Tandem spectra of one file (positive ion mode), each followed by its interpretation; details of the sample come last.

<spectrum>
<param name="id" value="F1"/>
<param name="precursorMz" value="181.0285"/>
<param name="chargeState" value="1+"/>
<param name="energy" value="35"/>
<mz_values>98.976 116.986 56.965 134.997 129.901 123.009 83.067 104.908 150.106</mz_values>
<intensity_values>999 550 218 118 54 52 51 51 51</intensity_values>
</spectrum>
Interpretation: Reads as inorganic or metal-containing ion. RT 8.5 min.

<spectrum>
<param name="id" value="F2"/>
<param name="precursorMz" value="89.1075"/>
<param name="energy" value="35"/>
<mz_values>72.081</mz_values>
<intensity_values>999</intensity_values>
<annotation>"C4H10N+"</annotation>
</spectrum>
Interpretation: Ion C4H13N2+, likely [M+H]+ of C4H12N2; structure open. Class: Organonitrogen compounds. A better scan would help confirm this. RT 8.4 min.
Ranked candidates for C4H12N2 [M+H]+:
Putrescine, NCCCCN: 0.33
1,1-Dimethylethylenediamine, CN(C)CCN: 0.05
N-Ethylethylenediamine, CCNCCN: 0.05
something else: 0.57

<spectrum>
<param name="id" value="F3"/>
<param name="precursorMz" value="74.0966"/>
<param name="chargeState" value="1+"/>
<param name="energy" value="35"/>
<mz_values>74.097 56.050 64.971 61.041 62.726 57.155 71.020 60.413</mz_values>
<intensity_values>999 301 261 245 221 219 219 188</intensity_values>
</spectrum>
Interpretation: Tentative composition C4H12N+. Much of the strong signal is not assigned to this ion. RT 8.4 min.

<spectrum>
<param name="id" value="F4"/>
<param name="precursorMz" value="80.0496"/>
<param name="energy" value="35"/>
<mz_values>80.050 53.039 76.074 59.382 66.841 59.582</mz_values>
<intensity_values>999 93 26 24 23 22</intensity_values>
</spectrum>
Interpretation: The ion is C5H6N+. A better scan would help confirm this. RT 8.5 min.

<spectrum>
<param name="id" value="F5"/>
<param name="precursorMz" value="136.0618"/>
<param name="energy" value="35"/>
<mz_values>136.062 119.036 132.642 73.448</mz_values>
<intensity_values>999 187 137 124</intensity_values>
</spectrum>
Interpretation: The ion is C5H6N5+. A better scan would help confirm this. RT 8.5 min.

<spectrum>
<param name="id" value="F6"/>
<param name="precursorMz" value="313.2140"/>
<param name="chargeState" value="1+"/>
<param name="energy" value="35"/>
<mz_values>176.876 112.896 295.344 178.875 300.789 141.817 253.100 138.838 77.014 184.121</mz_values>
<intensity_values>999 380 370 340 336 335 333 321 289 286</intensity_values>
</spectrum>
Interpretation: The ion is C16H34KO3+. This ion alone may not settle the call. Much of the strong signal is not assigned to this ion. RT 8.5 min.

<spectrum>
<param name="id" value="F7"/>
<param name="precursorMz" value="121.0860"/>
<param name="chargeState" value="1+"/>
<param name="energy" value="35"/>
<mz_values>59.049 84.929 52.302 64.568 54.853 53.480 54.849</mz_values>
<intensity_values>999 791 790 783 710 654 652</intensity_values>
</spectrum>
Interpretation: The ion is C5H13O3+. A better scan would help confirm this. Much of the strong signal is not assigned to this ion. RT 8.5 min.

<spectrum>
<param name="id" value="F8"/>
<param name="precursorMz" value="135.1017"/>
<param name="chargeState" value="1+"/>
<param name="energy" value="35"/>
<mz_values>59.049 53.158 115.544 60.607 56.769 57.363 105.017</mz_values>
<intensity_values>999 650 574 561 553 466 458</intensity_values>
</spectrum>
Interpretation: The ion is C6H15O3+. A better scan would help confirm this. Much of the strong signal is not assigned to this ion. RT 8.5 min.

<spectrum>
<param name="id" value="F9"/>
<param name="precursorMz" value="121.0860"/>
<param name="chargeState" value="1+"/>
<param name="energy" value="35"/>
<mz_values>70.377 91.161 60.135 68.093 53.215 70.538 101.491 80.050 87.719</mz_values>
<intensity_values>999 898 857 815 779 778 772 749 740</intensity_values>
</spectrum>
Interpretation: The ion is C5H13O3+. A better scan would help confirm this. Much of the strong signal is not assigned to this ion. RT 8.5 min.

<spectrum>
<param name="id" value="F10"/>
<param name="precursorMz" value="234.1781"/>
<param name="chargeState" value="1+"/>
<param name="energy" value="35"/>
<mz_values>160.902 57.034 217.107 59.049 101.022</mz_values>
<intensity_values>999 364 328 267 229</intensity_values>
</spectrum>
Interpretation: The ion is C12H25O4+. The selected precursor is its M+1 isotope peak. RT 8.4 min.

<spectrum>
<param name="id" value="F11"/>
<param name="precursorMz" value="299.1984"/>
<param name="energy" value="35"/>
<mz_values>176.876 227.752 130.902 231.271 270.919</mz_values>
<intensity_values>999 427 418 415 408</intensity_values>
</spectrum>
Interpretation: The ion is C15H32KO3+. This ion alone may not settle the call. Much of the strong signal is not assigned to this ion. The spectrum may be mixed. RT 8.4 min.

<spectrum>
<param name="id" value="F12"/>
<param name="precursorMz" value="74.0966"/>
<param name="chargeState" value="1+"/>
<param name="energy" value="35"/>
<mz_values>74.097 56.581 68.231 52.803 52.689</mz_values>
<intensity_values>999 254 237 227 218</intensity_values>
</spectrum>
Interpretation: The ion is C4H12N+. A better scan would help confirm this. RT 8.5 min.

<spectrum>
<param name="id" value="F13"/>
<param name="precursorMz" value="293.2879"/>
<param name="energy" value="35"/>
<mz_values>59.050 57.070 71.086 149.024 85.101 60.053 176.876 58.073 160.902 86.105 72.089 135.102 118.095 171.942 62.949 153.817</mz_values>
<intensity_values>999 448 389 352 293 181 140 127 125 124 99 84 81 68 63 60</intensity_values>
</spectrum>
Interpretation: Ion C16H38NO3+, likely [M+NH4]+ of C16H34O3; structure open. The selected precursor is its M+1 isotope peak. RT 8.5 min.

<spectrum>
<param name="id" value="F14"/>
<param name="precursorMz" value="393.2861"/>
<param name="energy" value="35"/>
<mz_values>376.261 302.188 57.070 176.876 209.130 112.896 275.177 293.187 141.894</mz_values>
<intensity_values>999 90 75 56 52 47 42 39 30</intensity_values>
<annotation>"C21H34N3O3+" "" "C4H9+" "" "C11H17N2O2+" "" "C16H23N2O2+" "" ""</annotation>
</spectrum>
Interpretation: Tentatively CC(C)(C)C(=O)Nc1cc(NC(=O)C(C)(C)C)cc(NC(=O)C(C)(C)C)c1 or a related isomer (C21H33N3O3, [M+NH4]+). Class: Benzene and substituted derivatives. RT 8.4 min.
Ranked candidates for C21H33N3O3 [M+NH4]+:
CC(C)(C)C(=O)Nc1cc(NC(=O)C(C)(C)C)cc(NC(=O)C(C)(C)C)c1: 0.43
something else: 0.57

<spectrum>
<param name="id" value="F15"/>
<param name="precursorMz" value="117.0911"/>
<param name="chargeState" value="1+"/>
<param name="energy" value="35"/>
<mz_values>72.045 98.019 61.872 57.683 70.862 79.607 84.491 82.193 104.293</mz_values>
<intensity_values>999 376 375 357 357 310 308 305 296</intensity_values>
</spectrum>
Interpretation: The ion is C6H13O2+. A better scan would help confirm this. Much of the strong signal is not assigned to this ion. RT 8.5 min.

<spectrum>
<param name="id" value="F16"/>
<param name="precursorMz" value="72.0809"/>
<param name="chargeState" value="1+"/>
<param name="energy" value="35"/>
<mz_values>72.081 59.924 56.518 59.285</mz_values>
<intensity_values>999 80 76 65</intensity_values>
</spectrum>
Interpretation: Tentative composition C4H10N+. This ion alone may not settle the call. RT 8.5 min.

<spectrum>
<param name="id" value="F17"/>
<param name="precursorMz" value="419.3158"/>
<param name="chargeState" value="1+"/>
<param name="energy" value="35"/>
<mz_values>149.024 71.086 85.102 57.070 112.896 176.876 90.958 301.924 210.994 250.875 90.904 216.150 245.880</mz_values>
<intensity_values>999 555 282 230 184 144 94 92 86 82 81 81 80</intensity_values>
<annotation>"C8H5O3+" "C5H11+" "C6H13+" "C4H9+" "" "" "" "" "" "" "" "" ""</annotation>
</spectrum>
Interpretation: Ion C26H43O4+, likely [M+H]+ of C26H42O4; structure open. Class: Benzene and substituted derivatives. A better scan would help confirm this. RT 8.4 min.
Ranked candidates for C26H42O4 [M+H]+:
Diisononyl phthalate, CC(C)CCCCCCOC(=O)c1ccccc1C(=O)OCCCCCCC(C)C: 0.30
Bis(3,5,5-trimethylhexyl) phthalate, CC(CCOC(=O)c1ccccc1C(=O)OCCC(C)CC(C)(C)C)CC(C)(C)C: 0.06
Dinonyl phthalate, CCCCCCCCCOC(=O)c1ccccc1C(=O)OCCCCCCCCC: 0.03
Octyl decyl phthalate, CCCCCCCCCCOC(=O)c1ccccc1C(=O)OCCCCCCCC: 0.03
something else: 0.58

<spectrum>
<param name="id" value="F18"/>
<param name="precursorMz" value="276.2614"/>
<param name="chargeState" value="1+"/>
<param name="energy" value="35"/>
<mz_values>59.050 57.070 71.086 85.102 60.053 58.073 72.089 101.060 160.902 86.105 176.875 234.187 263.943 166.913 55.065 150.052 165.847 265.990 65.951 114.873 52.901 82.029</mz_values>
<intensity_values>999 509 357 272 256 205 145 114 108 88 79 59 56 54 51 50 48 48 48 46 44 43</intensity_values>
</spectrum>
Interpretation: Ion C16H35O3+, likely [M+H]+ of C16H34O3; structure open. The selected precursor is its M+1 isotope peak. RT 8.5 min.

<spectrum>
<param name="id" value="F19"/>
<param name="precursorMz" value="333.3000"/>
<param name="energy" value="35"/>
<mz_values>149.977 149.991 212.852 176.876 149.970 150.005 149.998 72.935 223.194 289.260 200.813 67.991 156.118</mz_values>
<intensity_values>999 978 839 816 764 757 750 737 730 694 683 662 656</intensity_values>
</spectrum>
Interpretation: Tentative composition C19H41O4+. A better scan would help confirm this. Much of the strong signal is not assigned to this ion. RT 8.5 min.

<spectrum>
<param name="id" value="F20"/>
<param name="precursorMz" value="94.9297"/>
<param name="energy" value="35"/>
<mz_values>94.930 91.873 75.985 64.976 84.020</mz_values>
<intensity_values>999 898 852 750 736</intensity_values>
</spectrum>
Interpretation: Reads as inorganic or metal-containing ion. RT 8.5 min.

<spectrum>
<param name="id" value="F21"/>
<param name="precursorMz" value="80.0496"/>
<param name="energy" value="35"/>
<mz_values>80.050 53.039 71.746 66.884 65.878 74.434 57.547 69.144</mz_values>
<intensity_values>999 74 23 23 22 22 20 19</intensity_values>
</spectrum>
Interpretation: The ion is C5H6N+. RT 8.4 min.

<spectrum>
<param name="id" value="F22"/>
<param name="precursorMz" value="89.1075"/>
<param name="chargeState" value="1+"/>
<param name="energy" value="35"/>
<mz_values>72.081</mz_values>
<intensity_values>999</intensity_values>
<annotation>"C4H10N+"</annotation>
</spectrum>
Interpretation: Ion C4H13N2+, likely [M+H]+ of C4H12N2; structure open. Class: Organonitrogen compounds. RT 8.5 min.
Ranked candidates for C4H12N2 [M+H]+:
Putrescine, NCCCCN: 0.30
1,1-Dimethylethylenediamine, CN(C)CCN: 0.06
N-Ethylethylenediamine, CCNCCN: 0.05
something else: 0.59

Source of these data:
Organism or sample type: Vibrio cholerae
Mass spectrometer: Thermo Fusion Orbitrap
Strain: N16961 background
Method: hilic pos
Material: bacterial cells
Sample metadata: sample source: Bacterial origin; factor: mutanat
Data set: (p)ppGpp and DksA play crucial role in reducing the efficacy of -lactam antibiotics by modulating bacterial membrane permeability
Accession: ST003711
